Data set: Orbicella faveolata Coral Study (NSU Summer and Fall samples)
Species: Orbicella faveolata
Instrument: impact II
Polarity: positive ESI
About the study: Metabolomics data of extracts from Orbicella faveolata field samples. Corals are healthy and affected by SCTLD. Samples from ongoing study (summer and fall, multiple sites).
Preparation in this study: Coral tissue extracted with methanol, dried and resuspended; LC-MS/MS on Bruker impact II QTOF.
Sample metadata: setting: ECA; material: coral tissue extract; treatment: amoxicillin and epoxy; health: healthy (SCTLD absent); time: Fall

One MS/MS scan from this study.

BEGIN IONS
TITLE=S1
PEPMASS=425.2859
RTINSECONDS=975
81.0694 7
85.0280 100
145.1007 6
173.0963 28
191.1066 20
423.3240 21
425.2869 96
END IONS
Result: By mass alone: 145.1007 C11H13+, 85.0280 C4H5O2+, 81.0694 C6H9+. Candidate ion formulas, none certain: C22H42NaO6+ (score 0.16, explains 84%).
